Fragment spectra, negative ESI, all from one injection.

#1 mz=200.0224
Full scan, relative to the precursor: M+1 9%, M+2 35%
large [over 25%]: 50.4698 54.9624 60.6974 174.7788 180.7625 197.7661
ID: Best ion formula, uncertain: C7H7ClN3O2-. This ion alone may not settle the call. Some main peaks are unassigned, so the spectrum may be mixed. Observed at 607 s.

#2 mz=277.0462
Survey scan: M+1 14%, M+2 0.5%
small [up to 25%]: 74.0700 80.0253 108.0204
large [over 25%]: 138.0183 [C6H4NO3- (C6H5NO3 lost)]
ID: Best ion formula, uncertain: C12H9N2O6-. A better scan would help confirm this. Confidence 0.79. Observed at 477 s.

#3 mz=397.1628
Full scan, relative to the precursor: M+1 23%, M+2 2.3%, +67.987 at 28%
small [up to 25%]: 57.0332 107.0045 227.1428 [C16H19O- (C5H7NaO5 lost)]
large [over 25%]: 329.1752 [C20H25O4- (CHNaO2 lost)] 397.1625 [C21H26NaO6- precursor]
ID: Tentatively 15-Hydroxy-7-oxodehydroabietic acid, CC(C)(O)c1ccc2c(c1)C(=O)CC1C(C)(C(=O)O)CCCC21C (C20H26O4, [M-H+HCOONa]-). Likely class: Prenol lipids. This ion alone may not settle the call. Confidence 0.61. Observed at 620 s.

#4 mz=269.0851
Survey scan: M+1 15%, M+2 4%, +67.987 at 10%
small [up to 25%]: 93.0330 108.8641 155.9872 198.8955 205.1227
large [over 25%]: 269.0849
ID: Formula candidates: C13H17O4S- 0.71. Top candidate: [M-H]- of C13H18O4S. Observed at 569 s.

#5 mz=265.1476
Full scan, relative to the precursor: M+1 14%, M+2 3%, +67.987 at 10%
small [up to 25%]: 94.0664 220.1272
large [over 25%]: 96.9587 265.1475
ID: Best ion formula, uncertain: C12H25O4S-. Observed at 615 s.

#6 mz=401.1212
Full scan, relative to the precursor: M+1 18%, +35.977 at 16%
small [up to 25%]: 111.0310 122.0232 [C4H2N4O-•] 137.0344 [C6H5N2O2-] 150.0186 [C7H4NO3-] 151.0503 [C7H7N2O2-] 152.0453 [C6H6N3O2-] 177.0293 [C8H5N2O3-] 189.0298 [C9H5N2O3-] 193.0485 194.0558 [C8H8N3O3-] 206.0560 [C9H8N3O3- (C8H9N3O3 lost)] 230.0556 [C11H8N3O3- (C6H9N3O3 lost)]
large [over 25%]: 248.0673 [C11H10N3O4- (C6H7N3O2 lost)] 401.1210 [C17H17N6O6- precursor]
ID: Best ion formula, uncertain: C17H17N6O6-. Confidence 0.89. Observed at 536 s.

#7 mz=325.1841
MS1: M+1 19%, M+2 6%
small [up to 25%]: 75.9990 78.9553 149.0560 165.2153 183.0111 [C8H7O3S- (C10H22 lost)] 184.0185 [C8H8O3S-•] 213.8152 219.1086 304.1413
large [over 25%]: 325.1840 [C18H29O3S- precursor]
ID: Tentatively Dodecylbenzenesulfonic acid, CCCCCCCCCCCCc1ccc(S(=O)(=O)O)cc1 or a related isomer (C18H30O3S, [M-H]-). Likely class: Benzene and substituted derivatives. Confidence 0.61. Observed at 565 s.
Ranked candidates for C18H30O3S [M-H]-: Dodecylbenzenesulfonic acid, CCCCCCCCCCCCc1ccc(S(=O)(=O)O)cc1 61%; 4-dodecan-3-ylbenzenesulfonic acid, CCCCCCCCCC(CC)c1ccc(S(=O)(=O)O)cc1 6%; not listed 33%

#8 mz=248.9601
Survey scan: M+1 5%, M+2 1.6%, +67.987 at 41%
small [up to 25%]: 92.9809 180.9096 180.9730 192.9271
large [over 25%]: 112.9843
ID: Reads as salt cluster ion (C4H4O8Na3-). A better scan would help confirm this. Confidence 0.95. Observed at 548 s.

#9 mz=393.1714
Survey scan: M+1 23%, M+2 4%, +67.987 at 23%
small [up to 25%]: 183.0110 [C8H7O3S-] 393.1715 [C19H30NaO5S- precursor]
large [over 25%]: 325.1839 [C18H29O3S- (CHNaO2 lost)]
ID: Best ion formula, uncertain: C19H30NaO5S-. This ion alone may not settle the call. Confidence 0.58. Observed at 651 s.

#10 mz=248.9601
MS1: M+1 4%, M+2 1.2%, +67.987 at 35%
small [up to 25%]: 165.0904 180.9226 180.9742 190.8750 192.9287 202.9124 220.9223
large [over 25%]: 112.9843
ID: Likely inorganic or metal-containing ion. Confidence 0.80. Observed at 475 s.

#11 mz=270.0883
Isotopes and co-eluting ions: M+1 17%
small [up to 25%]: 92.0253 [C4H2N3- (C10H10O3 lost)] 106.0285 [C6H4NO- (C8H8N2O2 lost)] 117.0331 120.0211 132.0443 [C8H6NO- (*NC(=O)Cc1ccccc1)] 133.0522 150.0186 [C7H4NO3- (C7H8N2 lost)] 166.0131 227.0820 [C13H11N2O2- (HNCO lost)]
large [over 25%]: 122.0235 [C6H4NO2- (*c1ccc([N+](=O)[O-])cc1)] 137.0344 [C6H5N2O2- (*Nc1ccc([N+](=O)[O-])cc1)] 152.0453 [C6H6N3O2- (*NNc1ccc([N+](=O)[O-])cc1)] 178.0249 [C7H4N3O3- (*C(=O)NNc1ccc([N+](=O)[O-])cc1)] 270.0881 [C14H12N3O3- precursor]
ID: [M-H]- of C14H13N3O3, probably N'-(4-nitrophenyl)-2-phenylacetohydrazide, O=C(Cc1ccccc1)NNc1ccc([N+](=O)[O-])cc1. Confidence 0.74. Observed at 592 s.
Ranked candidates for C14H13N3O3 [M-H]-: N'-(4-nitrophenyl)-2-phenylacetohydrazide, O=C(Cc1ccccc1)NNc1ccc([N+](=O)[O-])cc1 74%; not listed 26%

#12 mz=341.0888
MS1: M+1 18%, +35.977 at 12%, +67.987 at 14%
small [up to 25%]: 92.0253 [C4H2N3-] 107.0362 [C4H3N4-] 122.0236 [C6H4NO2-] 148.0393 [C8H6NO2- (C8H7N3O3 lost)] 150.0186 [C7H4NO3- (C9H9N3O2 lost)] 152.0449 161.0470 [C7H5N4O- (C9H8O4 lost)] 178.0247 [C7H4N3O3- (C9H9NO2 lost)] 188.0342 [C10H6NO3- (C6H7N3O2 lost)] 203.0451 [C10H7N2O3- (C6H6N2O2 lost)]
large [over 25%]: 137.0344 [C6H5N2O2-] 160.0392 [C9H6NO2- (C7H7N3O3 lost)] 162.0550 [C9H8NO2- (C7H5N3O3 lost)] 341.0887 [C16H13N4O5- precursor]
ID: Best ion formula, uncertain: C16H13N4O5-. Confidence 0.73. Observed at 431 s.

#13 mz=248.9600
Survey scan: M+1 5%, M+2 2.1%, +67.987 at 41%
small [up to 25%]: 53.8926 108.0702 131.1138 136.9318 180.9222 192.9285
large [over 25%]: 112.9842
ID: Reads as salt cluster ion (C4H4O8Na3-). A better scan would help confirm this. Confidence 0.95. Observed at 506 s.

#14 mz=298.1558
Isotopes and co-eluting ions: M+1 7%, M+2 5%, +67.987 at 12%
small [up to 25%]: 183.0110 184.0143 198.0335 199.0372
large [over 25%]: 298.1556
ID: C16H25O3S-; most likely C16H26O3S as [M-H]-. No structure assigned. Likely class: Benzene and substituted derivatives. The selected precursor is its M+1 isotope peak. Confidence 0.93. Observed at 631 s.

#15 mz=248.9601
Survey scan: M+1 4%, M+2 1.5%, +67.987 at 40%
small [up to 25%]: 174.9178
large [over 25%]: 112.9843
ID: Reads as salt cluster ion (C4H4O8Na3-). A better scan would help confirm this. Confidence 0.95. Observed at 589 s.

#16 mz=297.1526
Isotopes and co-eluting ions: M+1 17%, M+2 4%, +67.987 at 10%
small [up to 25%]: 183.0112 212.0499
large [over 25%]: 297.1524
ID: Likely metal adduct ion. Confidence 0.58. Observed at 599 s.

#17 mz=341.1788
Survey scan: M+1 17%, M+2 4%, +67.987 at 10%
small [up to 25%]: 130.0024 183.0111 [C8H7O3S- (C10H22O lost)] 197.0271 [C9H9O3S- (C9H20O lost)]
large [over 25%]: 341.1784 [C18H29O4S- precursor]
ID: Best ion formula, uncertain: C18H29O4S-. Confidence 0.89. Observed at 644 s.
Ranked candidates for C18H30O4S [M-H]-: CCC(CCCCCCCCCO)c1ccc(S(=O)(=O)O)cc1 (in silico) 10%; not listed 90%

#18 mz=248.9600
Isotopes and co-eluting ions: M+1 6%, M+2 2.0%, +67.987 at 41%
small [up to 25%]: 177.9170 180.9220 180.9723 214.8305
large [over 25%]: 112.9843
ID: Likely inorganic or metal-containing ion. Confidence 0.65. Observed at 631 s.

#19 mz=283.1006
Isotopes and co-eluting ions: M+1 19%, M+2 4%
small [up to 25%]: 79.9560 93.0327 95.0117 155.9873 [C6H4O3S-•] 199.0052 219.1384 [C14H19O2- (O2S lost)] 269.7577
large [over 25%]: 283.1005 [C14H19O4S- precursor]
ID: Best ion formula, uncertain: C14H19O4S-. A better scan would help confirm this. Confidence 0.89. Observed at 636 s.
Ranked candidates for C14H20O4S [M-H]-: 4-octanoylbenzenesulfonic acid, CCCCCCCC(=O)c1ccc(S(=O)(=O)O)cc1 11%; 4-(2-ethylhexanoyl)benzenesulfonic acid, CCCCC(CC)C(=O)c1ccc(S(=O)(=O)O)cc1 3%; not listed 86%

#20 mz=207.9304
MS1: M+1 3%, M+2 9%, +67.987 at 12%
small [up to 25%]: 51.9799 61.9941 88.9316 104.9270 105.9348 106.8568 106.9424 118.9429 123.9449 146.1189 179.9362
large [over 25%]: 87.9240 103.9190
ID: Likely inorganic or metal-containing ion. Confidence 0.80. Observed at 546 s.

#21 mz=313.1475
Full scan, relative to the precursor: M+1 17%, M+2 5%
small [up to 25%]: 199.0061 [C8H7O4S- (C8H18 lost)] 200.0140 [C8H8O4S-•] 295.1366 [C16H23O3S- (H2O lost)]
large [over 25%]: 313.1472 [C16H25O4S- precursor]
ID: Best ion formula, uncertain: C16H25O4S-. Confidence 0.67. Observed at 633 s.

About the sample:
Sample origin: Homo sapiens
MS platform: Thermo Q Exactive HF hybrid Orbitrap
Study design: Targeted LC-MS/MS of short chain fatty acids in stool from children at high risk of peanut allergy. Stool was sampled in infancy and again in mid-childhood, and children were grouped by whether they developed peanut allergy by mid-childhood.
Sample metadata: method: reversed phase C18, negative mode, targeted PRM, derivatized SCFA; material: stool; clinical group: peanut allergy; time: mid-childhood; treatment: peanut allergy_mid-childhood
Title: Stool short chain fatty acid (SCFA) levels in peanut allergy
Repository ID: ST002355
